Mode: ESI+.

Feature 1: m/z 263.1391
(95.0498 3) (C6H7O+)
(111.0447 5) (C6H7O2+)
(115.0395 2) (C5H7O3+)
(121.0287 3) (C7H5O2+)
(139.0392 4) (C7H7O3+)
(219.1491 3) (C13H19N2O+ (CO2 lost))
(231.1132 4) (C13H15N2O2+ (CH4O lost))
(245.0922 8)
(245.1289 14) (C14H17N2O2+ (H2O lost))
(263.1404 100) (C14H19N2O3+ precursor)
Likely formula C14H18N2O3 ([M+H]+, ion C14H19N2O3+). Elutes at 1.9 min.

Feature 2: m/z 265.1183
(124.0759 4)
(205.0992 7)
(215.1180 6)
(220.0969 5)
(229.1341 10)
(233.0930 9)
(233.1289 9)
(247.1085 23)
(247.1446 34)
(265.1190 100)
Ion formula C13H17N2O4+; adduct and structure open. Elutes at 3.2 min.

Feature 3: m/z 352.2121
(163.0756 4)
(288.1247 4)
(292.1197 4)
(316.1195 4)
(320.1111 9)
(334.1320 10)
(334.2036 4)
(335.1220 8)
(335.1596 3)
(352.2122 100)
Tentative composition C19H30NO5+. Elutes at 3.2 min.

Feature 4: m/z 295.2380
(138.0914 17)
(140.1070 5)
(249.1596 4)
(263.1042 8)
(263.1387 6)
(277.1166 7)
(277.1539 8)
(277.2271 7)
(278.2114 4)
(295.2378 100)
Tentative composition C17H31N2O2+. Elutes at 3.7 min.

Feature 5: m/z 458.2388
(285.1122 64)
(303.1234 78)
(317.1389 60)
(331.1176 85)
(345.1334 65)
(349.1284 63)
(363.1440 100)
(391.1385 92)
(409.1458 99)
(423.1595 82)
Ion formula C22H36NO9+; adduct and structure open. Some main peaks are unassigned, so the spectrum may be mixed. Elutes at 6.9 min.

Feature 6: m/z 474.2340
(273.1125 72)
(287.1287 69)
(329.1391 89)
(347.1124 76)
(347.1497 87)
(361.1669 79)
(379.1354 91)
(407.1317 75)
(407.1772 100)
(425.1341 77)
Tentative composition C22H36NO10+. Elutes at 6.9 min.

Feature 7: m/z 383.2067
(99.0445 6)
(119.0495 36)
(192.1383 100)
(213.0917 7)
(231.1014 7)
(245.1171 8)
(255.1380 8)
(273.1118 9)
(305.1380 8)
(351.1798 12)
Likely formula C20H30O7 ([M+H]+, ion C20H31O7+). Some main peaks are unassigned, so the spectrum may be mixed. Elutes at 7.8 min.

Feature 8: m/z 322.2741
(101.0602 94) (C5H9O2+)
(118.0866 57) (C5H12NO2+)
(130.0865 47) (C6H12NO2+)
(184.1336 56) (C10H18NO2+)
(186.1490 47) (C10H20NO2+)
(252.1958 47) (C15H26NO2+ (C5H10 lost))
(254.2117 94) (C15H28NO2+ (C5H8 lost))
(287.1641 34)
(305.1746 42)
(322.2739 100) (C20H36NO2+ precursor)
Likely formula C20H35NO2 ([M+H]+, ion C20H36NO2+). Elutes at 8.0 min.

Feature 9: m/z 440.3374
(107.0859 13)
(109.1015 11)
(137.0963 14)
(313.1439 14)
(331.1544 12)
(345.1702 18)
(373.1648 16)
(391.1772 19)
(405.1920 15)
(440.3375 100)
Tentative composition C25H46NO5+. The call may need more than this one scan. Elutes at 8.4 min.

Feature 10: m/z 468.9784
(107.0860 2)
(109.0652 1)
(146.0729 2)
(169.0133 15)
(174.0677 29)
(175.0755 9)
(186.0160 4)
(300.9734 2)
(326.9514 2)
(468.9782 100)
Small ions: 109.0652 C7H9O+, 107.0860 C8H11+. Formula: undetermined. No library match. Elutes at 8.4 min.

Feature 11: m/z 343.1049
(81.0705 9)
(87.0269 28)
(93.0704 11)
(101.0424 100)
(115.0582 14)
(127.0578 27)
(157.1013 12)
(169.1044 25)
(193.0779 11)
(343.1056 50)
Small ions: 157.1013 C12H13+, 93.0704 C7H9+, 81.0705 C6H9+. Candidate ion formulas, none certain: C17H19N4S2+ (score 0.15, explains 74%). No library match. Elutes at 8.5 min.

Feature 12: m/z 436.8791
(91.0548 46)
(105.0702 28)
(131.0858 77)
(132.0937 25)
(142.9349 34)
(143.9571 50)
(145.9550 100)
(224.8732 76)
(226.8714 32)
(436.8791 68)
Small ions: 131.0858 C10H11+, 105.0702 C8H9+, 91.0548 C7H7+. Formula: undetermined. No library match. Elutes at 8.6 min.

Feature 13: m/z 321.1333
(173.0963 46) (C12H13O+)
(201.0912 89) (C13H13O2+)
(201.1276 39) (C14H17O+)
(229.0863 100) (C14H13O3+ (C3H8O3 lost))
(229.1217 48)
(243.1380 39) (C16H19O2+ (CH2O4 lost))
(261.1130 34) (C15H17O4+ (C2H4O2 lost))
(261.1491 43)
(289.1077 36) (C16H17O5+ (CH4O lost))
(289.1444 43)
Likely formula C17H20O6 ([M+H]+, ion C17H21O6+). Elutes at 9.1 min.

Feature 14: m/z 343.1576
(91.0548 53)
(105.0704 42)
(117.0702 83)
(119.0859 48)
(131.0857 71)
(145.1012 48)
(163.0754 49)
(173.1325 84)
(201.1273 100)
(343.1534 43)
Small ions: 173.1325 C13H17+, 145.1012 C11H13+, 131.0857 C10H11+, 119.0859 C9H11+, 117.0702 C9H9+, 105.0704 C8H9+, 91.0548 C7H7+. Formula: undetermined. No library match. Elutes at 9.3 min.

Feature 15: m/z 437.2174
(93.0706 35) (C7H9+)
(95.0859 35) (C7H11+)
(109.0653 31) (C7H9O+)
(119.0857 37) (C9H11+)
(131.0855 31) (C10H11+)
(133.1013 31) (C10H13+)
(267.1389 31)
(327.1599 35) (C20H23O4+)
(331.0811 48)
(437.2209 100) (C23H33O8+ precursor)
Ion formula C23H33O8+; adduct and structure open. This ion alone may not settle the call. Elutes at 9.4 min.

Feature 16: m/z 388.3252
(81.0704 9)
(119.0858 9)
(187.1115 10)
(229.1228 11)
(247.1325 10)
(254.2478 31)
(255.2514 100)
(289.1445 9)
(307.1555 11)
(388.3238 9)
Small ions: 119.0858 C9H11+, 81.0704 C6H9+. Formula: undetermined. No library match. Elutes at 9.8 min.

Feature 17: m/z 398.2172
(89.0603 100) (C4H9O2+)
(107.0859 23) (C8H11+)
(133.0862 49) (C6H13O3+)
(271.1338 24) (C17H19O3+)
(271.1696 31) (C18H23O2+)
(303.1960 21) (C19H27O3+ (CH5NO4 lost))
(331.1907 34)
(349.2019 23)
(363.1802 26)
(363.2177 25)
Tentative composition C20H32NO7+. Elutes at 9.9 min.

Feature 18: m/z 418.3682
(93.0705 8) (C7H9+)
(95.0861 10) (C7H11+)
(107.0859 11) (C8H11+)
(109.1016 9) (C8H13+)
(121.1016 9) (C9H13+)
(126.1281 100) (C8H16N+)
(133.1012 8) (C10H13+)
(295.1714 9)
(369.2091 12)
(418.3681 43) (C27H48NO2+ precursor)
Tentative composition C27H48NO2+. Elutes at 10.0 min.
Possible structures for C27H44O2 [M+NH4]+ (probability): Calcidiol, C=C1CCC(O)CC1=CC=C1CCCC2(C)C1CCC2C(C)CCCC(C)(C)O: 0.30 | alfacalcidol, C=C1C(=CC=C2CCCC3(C)C2CCC3C(C)CCCC(C)C)CC(O)CC1O: 0.24 | C=C1CCC(=CC=C2CCCC3(C)C2CCC3C(C)CCCC(C)(C)O)CC1O: 0.05 | something else: 0.41

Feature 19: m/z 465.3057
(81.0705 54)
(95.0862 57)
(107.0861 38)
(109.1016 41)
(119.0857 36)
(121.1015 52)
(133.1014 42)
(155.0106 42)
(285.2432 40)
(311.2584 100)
Neutral losses: C6H12O6 to 285.2432. Candidate ion formulas, none certain: C23H45O9+ (score 0.78, explains 86%). Top candidate: [M+H]+ of C23H44O9. If C23H45O9+: main product ions: 311.2584 C19H35O3+, 285.2432 C17H33O3+, 133.1014 C10H13+, 121.1015 C9H13+, 119.0857 C9H11+, 109.1016 C8H13+, 107.0861 C8H11+, 95.0862 C7H11+, 81.0705 C6H9+. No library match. Elutes at 10.1 min.

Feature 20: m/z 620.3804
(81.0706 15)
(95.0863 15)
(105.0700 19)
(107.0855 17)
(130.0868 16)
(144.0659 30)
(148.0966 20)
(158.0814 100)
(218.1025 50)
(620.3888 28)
Small ions: 158.0814 C7H12NO3+, 144.0659 C6H10NO3+, 130.0868 C6H12NO2+, 107.0855 C8H11+, 105.0700 C8H9+, 81.0706 C6H9+. Candidate ion formulas, none certain: C34H54NO9+ (score 0.41, explains 83%). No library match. Elutes at 10.3 min.

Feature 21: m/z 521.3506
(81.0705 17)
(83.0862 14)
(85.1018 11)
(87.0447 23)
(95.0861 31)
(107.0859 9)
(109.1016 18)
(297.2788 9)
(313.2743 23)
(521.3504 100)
Small ions: 109.1016 C8H13+, 107.0859 C8H11+, 95.0861 C7H11+, 87.0447 C4H7O2+, 85.1018 C6H13+, 83.0862 C6H11+, 81.0705 C6H9+. Candidate ion formulas, none certain: C27H53O7S+ (score 0.27, explains 88%). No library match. Elutes at 10.5 min.

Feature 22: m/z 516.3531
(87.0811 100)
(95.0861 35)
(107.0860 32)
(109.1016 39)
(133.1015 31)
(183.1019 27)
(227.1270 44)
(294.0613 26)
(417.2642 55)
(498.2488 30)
Small ions: 133.1015 C10H13+, 109.1016 C8H13+, 107.0860 C8H11+, 95.0861 C7H11+, 87.0811 C5H11O+. Formula: undetermined. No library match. Elutes at 10.6 min.

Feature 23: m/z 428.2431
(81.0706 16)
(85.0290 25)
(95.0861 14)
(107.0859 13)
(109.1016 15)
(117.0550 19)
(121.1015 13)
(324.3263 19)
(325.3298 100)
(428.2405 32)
Small ions: 121.1015 C9H13+, 117.0550 C5H9O3+, 109.1016 C8H13+, 107.0859 C8H11+, 95.0861 C7H11+, 85.0290 C4H5O2+. Formula: undetermined. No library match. Elutes at 10.7 min.

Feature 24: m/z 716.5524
(85.1016 15) (C6H13+)
(87.0446 10) (C4H7O2+)
(89.0603 100) (C4H9O2+)
(97.1017 5) (C7H13+)
(111.1179 5) (C8H15+)
(117.0913 8) (C6H13O2+)
(133.0862 53) (C6H13O3+)
(177.1127 18) (C8H17O4+)
[M+NH4]+ of C36H74O12; a weak lead is CCCCCCCCCCCCCCOCCOCCOCCOCCOCCOCCOCCOCCOCCOCCOCCO or something close to it. Likely class: Organooxygen compounds. Elutes at 11.2 min.
Possible structures for C36H74O12 [M+NH4]+ (probability): CCCCCCCCCCCCCCOCCOCCOCCOCCOCCOCCOCCOCCOCCOCCOCCO: 0.69 | something else: 0.31

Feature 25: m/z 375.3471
(81.0704 10) (C6H9+)
(83.0861 12) (C6H11+)
(85.1019 15) (C6H13+)
(89.0603 100)
(105.0704 13) (C8H9+)
(133.0860 19)
(151.0967 32) (C6H15O4+)
(171.0808 21)
(263.1431 15)
(279.2114 10)
[M+H]+ of C22H46O4; a weak lead is 2-[2-(2-hexadecoxyethoxy)ethoxy]ethanol, CCCCCCCCCCCCCCCCOCCOCCOCCO or something close to it. Likely class: Organooxygen compounds. Elutes at 11.9 min.
Possible structures for C22H46O4 [M+H]+ (probability): 2-[2-(2-hexadecoxyethoxy)ethoxy]ethanol, CCCCCCCCCCCCCCCCOCCOCCOCCO: 0.54 | something else: 0.46

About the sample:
Source given for the study: environmental samples
Mass spectrometer: Q Exactive
Preparation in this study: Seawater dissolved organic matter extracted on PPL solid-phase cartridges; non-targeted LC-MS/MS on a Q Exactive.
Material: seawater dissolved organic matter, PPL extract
Extract: PPL solid-phase extraction
Setting: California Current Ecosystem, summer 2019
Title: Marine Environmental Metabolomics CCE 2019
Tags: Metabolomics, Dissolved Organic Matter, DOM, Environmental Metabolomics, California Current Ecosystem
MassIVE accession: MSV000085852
